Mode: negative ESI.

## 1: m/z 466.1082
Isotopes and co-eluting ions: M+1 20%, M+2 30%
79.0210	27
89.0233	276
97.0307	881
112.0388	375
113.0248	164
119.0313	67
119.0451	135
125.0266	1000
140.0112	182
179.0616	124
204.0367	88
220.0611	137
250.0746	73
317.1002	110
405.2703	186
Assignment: By mass alone: 113.0248 C5H5O3-, 97.0307 C5H5O2-, 89.0233 C3H5O3-. No confident formula. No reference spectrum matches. Eluted at 2.5 min. Collision energy 30.

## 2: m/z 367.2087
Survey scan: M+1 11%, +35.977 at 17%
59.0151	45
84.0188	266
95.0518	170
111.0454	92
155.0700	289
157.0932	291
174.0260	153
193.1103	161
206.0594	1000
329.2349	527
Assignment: Tentative composition C20H31O6-. A better scan would help confirm this. Much of the strong signal is not assigned to this ion. Eluted at 2.5 min. Collision energy 30.

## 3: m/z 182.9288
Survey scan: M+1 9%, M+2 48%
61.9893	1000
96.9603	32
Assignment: Reads as inorganic or metal-containing ion. A better scan would help confirm this. Eluted at 2.5 min. Collision energy 30.

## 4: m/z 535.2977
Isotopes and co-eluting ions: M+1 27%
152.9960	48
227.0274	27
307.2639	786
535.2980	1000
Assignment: Tentatively the lipid LPG 20:2 (C26H49O9P, [M-H]-). A better scan would help confirm this. Eluted at 2.5 min. Collision energy 30.
Fragment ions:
- m/z 152.9960 C3H6O5P-
- m/z 307.2639 C20H35O2-
- m/z 535.2980 C26H48O9P- precursor

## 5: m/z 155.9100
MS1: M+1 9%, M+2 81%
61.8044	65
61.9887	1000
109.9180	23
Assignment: Reads as inorganic or metal-containing ion. A better scan would help confirm this. Eluted at 2.5 min. Collision energy 30.

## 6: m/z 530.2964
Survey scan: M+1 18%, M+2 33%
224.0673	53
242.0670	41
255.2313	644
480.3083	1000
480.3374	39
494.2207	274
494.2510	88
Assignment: Probably LPC 16:0, C24H50NO7P, as [M+Cl]-. Eluted at 2.5 min. Collision energy 30.
Fragment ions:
- m/z 255.2313 C16H31O2-

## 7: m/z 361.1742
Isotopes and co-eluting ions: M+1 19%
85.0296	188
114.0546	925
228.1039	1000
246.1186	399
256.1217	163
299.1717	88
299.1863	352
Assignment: Tentative composition C19H25N2O5-. A better scan would help confirm this. Eluted at 2.5 min. Collision energy 30.
Fragment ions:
- m/z 85.0296 C4H5O2-
- m/z 114.0546 C5H8NO2-
- m/z 228.1039 C14H14NO2-

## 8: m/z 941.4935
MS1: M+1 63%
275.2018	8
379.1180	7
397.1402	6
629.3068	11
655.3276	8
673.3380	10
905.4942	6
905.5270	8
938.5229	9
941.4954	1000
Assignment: Tentatively the lipid PI 40:8 (C49H79O13P, [M+Cl]-). Another ion of the same compound would help confirm this. Eluted at 2.5 min. Collision energy 30.
Fragment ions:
- m/z 275.2018 C18H27O2-
- m/z 941.4954 C49H79ClO13P- precursor

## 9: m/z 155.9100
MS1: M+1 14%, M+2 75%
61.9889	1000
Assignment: Reads as inorganic or metal-containing ion. A better scan would help confirm this. Eluted at 2.6 min. Collision energy 30.

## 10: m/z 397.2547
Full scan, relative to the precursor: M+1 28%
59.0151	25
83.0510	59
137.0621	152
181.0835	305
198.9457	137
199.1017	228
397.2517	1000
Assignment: By mass alone: 59.0151 C2H3O2-. No confident formula. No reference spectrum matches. Eluted at 2.6 min. Collision energy 30.

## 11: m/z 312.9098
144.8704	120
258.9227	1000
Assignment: Reads as inorganic or metal-containing ion. A better scan would help confirm this. Eluted at 2.6 min. Collision energy 30.

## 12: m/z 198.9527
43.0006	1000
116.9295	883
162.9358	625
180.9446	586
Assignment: Reads as inorganic or metal-containing ion. Eluted at 2.6 min. Collision energy 30.

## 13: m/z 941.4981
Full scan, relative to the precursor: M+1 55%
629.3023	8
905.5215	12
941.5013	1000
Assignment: Tentatively the lipid PI 40:8 (C49H79O13P, [M+Cl]-). Another ion of the same compound would help confirm this. Eluted at 2.6 min. Collision energy 30.
Fragment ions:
- m/z 905.5215 C49H78O13P- (loss of HCl)
- m/z 941.5013 C49H79ClO13P- precursor

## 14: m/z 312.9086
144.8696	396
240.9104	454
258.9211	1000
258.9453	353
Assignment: Reads as inorganic or metal-containing ion. Eluted at 2.6 min. Collision energy 30.

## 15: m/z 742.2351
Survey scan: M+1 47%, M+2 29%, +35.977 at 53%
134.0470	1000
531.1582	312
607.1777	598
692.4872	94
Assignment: Tentative formulas, best first: C29H44NO21- (84% of fragment height); C47H36NO8- (84% of fragment height); C36H40NO16- (84% of fragment height). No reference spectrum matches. Eluted at 2.6 min. Collision energy 30.

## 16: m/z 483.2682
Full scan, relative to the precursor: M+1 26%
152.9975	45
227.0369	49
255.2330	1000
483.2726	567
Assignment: Tentatively the lipid LPG 16:0 (C22H45O9P, [M-H]-). Eluted at 2.6 min. Collision energy 30.
Fragment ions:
- m/z 255.2330 C16H31O2-
- m/z 483.2726 C22H44O9P- precursor

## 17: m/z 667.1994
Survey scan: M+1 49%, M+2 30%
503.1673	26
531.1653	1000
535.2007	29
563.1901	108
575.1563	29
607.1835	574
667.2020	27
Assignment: Tentative composition C34H35O14-. Eluted at 2.6 min. Collision energy 30.
Fragment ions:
- m/z 531.1653 C30H27O9-
- m/z 563.1901 C31H31O10-
- m/z 607.1835 C32H31O12- (loss of C2H4O2)
- m/z 667.2020 C34H35O14- precursor
Structure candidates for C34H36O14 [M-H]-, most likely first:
- COC(=O)c1c(O)c2c(c(-c3c4c(c(O)c5c(OC)cc(OC)cc35)COC(C)C4O)c1C=C(OC)C(=O)O)C(OC(C)=O)C(C)OC2 0.13
- Dongtinganthracene A, COC(=O)c1c(O)c2c(c(-c3c4c(c(O)c5c(OC)cc(OC)cc35)COC(C)C4OC(C)=O)c1C=C(OC)C(=O)O)C(O)C(C)OC2 0.04
- other 0.83

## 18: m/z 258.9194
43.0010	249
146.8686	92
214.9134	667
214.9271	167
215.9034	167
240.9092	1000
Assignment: Reads as inorganic or metal-containing ion. Eluted at 2.6 min. Collision energy 30.

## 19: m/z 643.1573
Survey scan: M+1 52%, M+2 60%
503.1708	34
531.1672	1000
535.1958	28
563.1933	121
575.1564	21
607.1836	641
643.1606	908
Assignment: Losses from the precursor: HCl to 607.1836, HPO3 to 563.1933. No confident formula. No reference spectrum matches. Eluted at 2.6 min. Collision energy 30.

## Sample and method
Study organism: Galaxea fascicularis, Clavularia inflata
MS platform: ABI Sciex 6600 TripleTOF
Study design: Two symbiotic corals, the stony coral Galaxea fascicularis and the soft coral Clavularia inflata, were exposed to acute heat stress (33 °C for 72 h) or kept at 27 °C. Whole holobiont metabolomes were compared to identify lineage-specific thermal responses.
Run details: time: 72 h; treatment: heat stress (33 °C); method: HILIC, negative mode; material: whole coral holobiont
Study: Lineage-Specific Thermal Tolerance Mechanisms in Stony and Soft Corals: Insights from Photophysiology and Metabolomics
